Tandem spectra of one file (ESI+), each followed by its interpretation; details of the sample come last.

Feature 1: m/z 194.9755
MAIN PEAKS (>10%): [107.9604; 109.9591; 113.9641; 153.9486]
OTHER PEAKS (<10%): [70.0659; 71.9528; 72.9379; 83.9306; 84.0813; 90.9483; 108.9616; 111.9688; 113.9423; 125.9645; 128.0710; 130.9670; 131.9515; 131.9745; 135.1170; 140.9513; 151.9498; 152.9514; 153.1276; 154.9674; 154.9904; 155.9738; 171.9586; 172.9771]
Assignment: Reads as inorganic or metal-containing ion. tR 14.4 min.

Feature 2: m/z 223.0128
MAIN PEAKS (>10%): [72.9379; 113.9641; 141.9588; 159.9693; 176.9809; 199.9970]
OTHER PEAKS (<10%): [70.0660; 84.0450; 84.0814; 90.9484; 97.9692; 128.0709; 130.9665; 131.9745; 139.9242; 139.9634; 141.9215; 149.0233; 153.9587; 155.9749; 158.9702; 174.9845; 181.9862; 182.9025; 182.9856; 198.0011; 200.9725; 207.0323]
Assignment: Reads as inorganic or metal-containing ion. tR 14.4 min.

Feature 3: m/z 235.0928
MAIN PEAKS (>10%): [60.0453 [C2H6NO+]; 70.0660 [C4H8N+]; 84.0452 [C4H6NO+]; 84.0814 [C5H10N+]; 84.9604; 88.0400 [C3H6NO2+]; 106.0504 [C3H8NO3+]; 107.9602; 113.9641; 130.0502 [C5H8NO3+]; 170.9144; 172.0610 [C7H10NO4+ (CH5NO2 lost)]; 179.1068; 188.9252; 193.9304; 210.9510; 211.9410; 218.0662 [C8H12NO6+ (NH3 lost)]]
OTHER PEAKS (<10%): [57.0708 [C4H9+]; 72.0816 [C4H10N+]; 86.0972 [C5H12N+]; 109.9592; 110.0716; 151.9500; 192.9408; 212.9474; 217.0812; 235.0934 [C8H15N2O6+ precursor]]
Assignment: [M+H]+ of C8H14N2O6; best candidate, uncertain: NC(CCC(=O)NC(CO)C(=O)O)C(=O)O. tR 14.4 min.
Structure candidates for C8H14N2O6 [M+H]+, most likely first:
- NC(CCC(=O)NC(CO)C(=O)O)C(=O)O: 59%
- none of these: 41%

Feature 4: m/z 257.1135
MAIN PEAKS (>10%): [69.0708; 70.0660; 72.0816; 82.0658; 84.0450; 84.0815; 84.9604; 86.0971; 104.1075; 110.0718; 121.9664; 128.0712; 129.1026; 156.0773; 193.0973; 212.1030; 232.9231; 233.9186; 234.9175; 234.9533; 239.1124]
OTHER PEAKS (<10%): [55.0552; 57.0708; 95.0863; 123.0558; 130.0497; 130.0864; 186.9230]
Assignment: Best ion formula, uncertain: C11H17N2O5+. Possibly formed in the source. tR 14.4 min.

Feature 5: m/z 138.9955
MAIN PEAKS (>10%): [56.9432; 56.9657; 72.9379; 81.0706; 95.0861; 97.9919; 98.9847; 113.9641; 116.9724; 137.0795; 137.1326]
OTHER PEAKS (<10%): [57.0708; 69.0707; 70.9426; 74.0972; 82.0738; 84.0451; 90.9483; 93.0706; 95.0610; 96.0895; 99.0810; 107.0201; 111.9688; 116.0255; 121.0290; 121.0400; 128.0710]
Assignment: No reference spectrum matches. Formula: undetermined. tR 14.4 min.

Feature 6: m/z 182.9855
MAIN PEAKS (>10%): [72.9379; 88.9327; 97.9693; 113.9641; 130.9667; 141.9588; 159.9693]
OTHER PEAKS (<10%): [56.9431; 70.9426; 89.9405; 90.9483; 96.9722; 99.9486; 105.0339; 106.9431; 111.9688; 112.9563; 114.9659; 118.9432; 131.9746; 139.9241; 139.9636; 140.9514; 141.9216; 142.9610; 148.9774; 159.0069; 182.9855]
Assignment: Reads as inorganic or metal-containing ion. tR 14.4 min.

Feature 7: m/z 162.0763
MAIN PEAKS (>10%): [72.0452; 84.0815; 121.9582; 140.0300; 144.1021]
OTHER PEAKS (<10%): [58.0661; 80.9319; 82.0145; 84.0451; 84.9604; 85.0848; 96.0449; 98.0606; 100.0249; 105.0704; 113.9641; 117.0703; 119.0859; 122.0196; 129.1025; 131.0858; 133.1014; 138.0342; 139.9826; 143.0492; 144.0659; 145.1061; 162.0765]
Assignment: Ion C6H12NO4+, likely [M+H]+ of C6H11NO4; structure open. tR 14.5 min.

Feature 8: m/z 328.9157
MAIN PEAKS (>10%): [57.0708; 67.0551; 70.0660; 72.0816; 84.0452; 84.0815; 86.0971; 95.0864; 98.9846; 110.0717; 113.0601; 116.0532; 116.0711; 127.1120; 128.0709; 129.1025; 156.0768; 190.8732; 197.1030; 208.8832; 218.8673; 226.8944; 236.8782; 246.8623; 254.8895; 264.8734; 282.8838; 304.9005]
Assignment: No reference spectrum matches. Formula: undetermined. Fragments with one fitting formula: 128.0709 C6H10NO2+, 127.1120 C8H15O+, 116.0711 C5H10NO2+, 113.0601 C6H9O2+, 110.0717 C5H8N3+, 86.0971 C5H12N+, 84.0815 C5H10N+, 84.0452 C4H6NO+. tR 14.5 min.

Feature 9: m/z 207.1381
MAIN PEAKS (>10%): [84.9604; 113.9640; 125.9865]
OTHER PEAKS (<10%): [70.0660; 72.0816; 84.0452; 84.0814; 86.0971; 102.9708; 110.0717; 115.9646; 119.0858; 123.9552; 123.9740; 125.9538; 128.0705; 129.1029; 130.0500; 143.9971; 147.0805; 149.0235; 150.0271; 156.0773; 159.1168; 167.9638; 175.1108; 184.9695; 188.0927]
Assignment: Best ion formula, uncertain: C13H19O2+. This spectrum alone may not be enough to confirm it. Much of the strong signal is not assigned to this ion. tR 14.5 min.

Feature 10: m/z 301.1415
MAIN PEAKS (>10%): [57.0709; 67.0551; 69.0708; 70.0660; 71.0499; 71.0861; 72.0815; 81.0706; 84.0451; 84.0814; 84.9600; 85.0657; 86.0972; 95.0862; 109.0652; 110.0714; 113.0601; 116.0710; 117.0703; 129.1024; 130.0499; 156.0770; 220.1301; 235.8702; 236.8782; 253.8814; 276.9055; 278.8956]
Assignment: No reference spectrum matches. Formula: undetermined. Fragments with one fitting formula: 156.0770 C6H10N3O2+, 129.1024 C6H13N2O+, 117.0703 C9H9+, 116.0710 C5H10NO2+, 113.0601 C6H9O2+, 110.0714 C5H8N3+, 109.0652 C7H9O+, 95.0862 C7H11+, 86.0972 C5H12N+, 84.0814 C5H10N+, 84.0451 C4H6NO+, 81.0706 C6H9+, 71.0861 C5H11+. tR 14.5 min.

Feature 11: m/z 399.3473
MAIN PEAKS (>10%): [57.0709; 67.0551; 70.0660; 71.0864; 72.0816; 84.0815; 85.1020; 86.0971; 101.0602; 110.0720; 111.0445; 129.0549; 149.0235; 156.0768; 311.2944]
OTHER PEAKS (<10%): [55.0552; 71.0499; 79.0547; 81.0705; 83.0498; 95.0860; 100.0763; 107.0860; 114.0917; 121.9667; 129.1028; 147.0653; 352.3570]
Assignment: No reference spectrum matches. Formula: undetermined. Fragments with one fitting formula: 149.0235 C8H5O3+, 129.1028 C6H13N2O+, 129.0549 C6H9O3+, 114.0917 C6H12NO+, 111.0445 C6H7O2+, 110.0720 C5H8N3+, 107.0860 C8H11+, 101.0602 C5H9O2+, 100.0763 C5H10NO+, 95.0860 C7H11+, 86.0971 C5H12N+, 84.0815 C5H10N+, 83.0498 C5H7O+, 81.0705 C6H9+, 79.0547 C6H7+. tR 14.6 min.

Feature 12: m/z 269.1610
MAIN PEAKS (>10%): [70.0659 [C4H8N+]; 71.0500 [C4H7O+]; 84.0815 [C5H10N+]; 86.0971 [C5H12N+]; 88.0764 [C4H10NO+]; 110.0717 [C5H8N3+]; 114.0918 [C6H12NO+]; 132.1021 [C6H14NO2+]; 136.0620; 156.0770 [C6H10N3O2+]; 157.1097 [C6H13N4O+]; 203.9716; 210.1851; 216.1747; 234.9538; 242.1977; 251.1513 [C12H19N4O2+ (H2O lost)]; 269.1614 [C12H21N4O3+ precursor]]
OTHER PEAKS (<10%): [57.0709 [C4H9+]; 72.0815 [C4H10N+]; 79.0550 [C6H7+]; 81.0707 [C6H9+]; 84.0451 [C4H6NO+]; 97.0654 [C6H9O+]; 98.9849; 120.0808 [C8H10N+]; 129.1026 [C6H13N2O+]; 223.1562 [C11H19N4O+ (CH2O2 lost)]]
Assignment: Ion C12H21N4O3+, likely [M+H]+ of C12H20N4O3; structure open. tR 14.6 min.

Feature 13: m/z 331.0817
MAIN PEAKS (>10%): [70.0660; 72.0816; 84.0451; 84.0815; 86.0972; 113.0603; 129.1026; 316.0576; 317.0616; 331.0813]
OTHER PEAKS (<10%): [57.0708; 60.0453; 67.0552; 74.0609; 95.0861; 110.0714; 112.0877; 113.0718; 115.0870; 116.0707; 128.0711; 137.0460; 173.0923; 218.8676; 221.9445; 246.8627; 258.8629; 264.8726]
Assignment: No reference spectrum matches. Formula: undetermined. Fragments with one fitting formula: 173.0923 C7H13N2O3+, 137.0460 C5H5N4O+, 129.1026 C6H13N2O+, 128.0711 C6H10NO2+, 116.0707 C5H10NO2+, 115.0870 C5H11N2O+, 113.0718 C5H9N2O+, 113.0603 C6H9O2+, 112.0877 C5H10N3+, 110.0714 C5H8N3+, 95.0861 C7H11+, 86.0972 C5H12N+, 84.0815 C5H10N+, 84.0451 C4H6NO+. tR 14.6 min.

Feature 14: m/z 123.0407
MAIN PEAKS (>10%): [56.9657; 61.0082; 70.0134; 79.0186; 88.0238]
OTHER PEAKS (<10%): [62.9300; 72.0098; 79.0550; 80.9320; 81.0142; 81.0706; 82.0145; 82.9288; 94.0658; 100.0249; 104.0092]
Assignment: Likely magnesium adduct ion: MgC4H7N2O+. tR 14.6 min.

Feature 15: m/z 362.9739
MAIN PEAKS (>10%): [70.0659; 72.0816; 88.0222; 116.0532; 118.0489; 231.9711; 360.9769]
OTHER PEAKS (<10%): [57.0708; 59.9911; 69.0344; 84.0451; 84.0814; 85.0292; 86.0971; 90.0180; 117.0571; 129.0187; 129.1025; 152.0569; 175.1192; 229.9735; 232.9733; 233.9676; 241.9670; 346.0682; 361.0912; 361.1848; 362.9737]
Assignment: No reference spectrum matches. Formula: undetermined. Fragments with one fitting formula: 129.1025 C6H13N2O+, 129.0187 C5H5O4+, 84.0814 C5H10N+. tR 14.7 min.

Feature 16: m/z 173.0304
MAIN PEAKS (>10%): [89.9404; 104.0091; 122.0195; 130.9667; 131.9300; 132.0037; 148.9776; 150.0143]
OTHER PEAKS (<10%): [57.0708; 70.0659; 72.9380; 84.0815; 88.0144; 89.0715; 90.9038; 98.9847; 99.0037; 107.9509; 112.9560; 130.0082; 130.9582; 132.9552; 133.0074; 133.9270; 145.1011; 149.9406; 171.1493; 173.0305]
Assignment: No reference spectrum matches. Formula: undetermined. tR 14.7 min.

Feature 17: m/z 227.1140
MAIN PEAKS (>10%): [60.0453 [C2H6NO+]; 69.0708 [C5H9+]; 70.0660 [C4H8N+]; 72.0816 [C4H10N+]; 84.0450 [C4H6NO+]; 84.0815 [C5H10N+]; 84.9603; 86.0971 [C5H12N+]; 95.0861 [C7H11+]; 109.1015; 110.0717 [C5H8N3+]; 113.9639; 114.9569; 120.0810 [C8H10N+]; 128.0708 [C6H10NO2+ (C3H5N3O lost)]; 129.1025 [C6H13N2O+ (C3H2N2O2 lost)]; 142.9506; 143.9194; 143.9590; 143.9969; 156.0770 [C6H10N3O2+ (C3H5NO lost)]; 158.9536; 161.9694; 163.9405; 186.9407; 209.1044 [C9H13N4O2+ (H2O lost)]; 209.1275; 227.1153 [C9H15N4O3+ precursor]]
Assignment: Ion C9H15N4O3+, likely [M+H]+ of C9H14N4O3; structure open. tR 14.7 min.

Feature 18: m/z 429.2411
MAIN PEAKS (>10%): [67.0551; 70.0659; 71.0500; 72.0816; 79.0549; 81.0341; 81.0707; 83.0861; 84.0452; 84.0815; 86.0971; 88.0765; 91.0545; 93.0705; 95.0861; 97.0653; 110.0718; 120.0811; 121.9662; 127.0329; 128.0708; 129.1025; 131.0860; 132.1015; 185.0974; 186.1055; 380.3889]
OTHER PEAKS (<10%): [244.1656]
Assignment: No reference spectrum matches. Formula: undetermined. Fragments with one fitting formula: 131.0860 C10H11+, 129.1025 C6H13N2O+, 128.0708 C6H10NO2+, 120.0811 C8H10N+, 110.0718 C5H8N3+, 97.0653 C6H9O+, 95.0861 C7H11+, 93.0705 C7H9+, 91.0545 C7H7+, 86.0971 C5H12N+, 84.0815 C5H10N+, 83.0861 C6H11+, 81.0341 C5H5O+, 79.0549 C6H7+. tR 14.7 min.

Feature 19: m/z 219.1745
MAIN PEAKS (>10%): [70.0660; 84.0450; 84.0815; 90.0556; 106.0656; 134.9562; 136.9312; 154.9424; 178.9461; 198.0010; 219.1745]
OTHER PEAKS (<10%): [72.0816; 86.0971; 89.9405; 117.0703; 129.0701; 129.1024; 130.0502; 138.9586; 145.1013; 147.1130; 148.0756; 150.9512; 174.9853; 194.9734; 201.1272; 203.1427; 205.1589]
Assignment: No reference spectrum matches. Formula: undetermined. Fragments with one fitting formula: 145.1013 C11H13+, 117.0703 C9H9+. tR 14.7 min.

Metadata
Species: Streptomyces nojiriensis
Acquired on: Q Exactive HF
Run details: genome: CP071139; genotype: wild type; material: culture extract; strain: JCM 3382
Dataset: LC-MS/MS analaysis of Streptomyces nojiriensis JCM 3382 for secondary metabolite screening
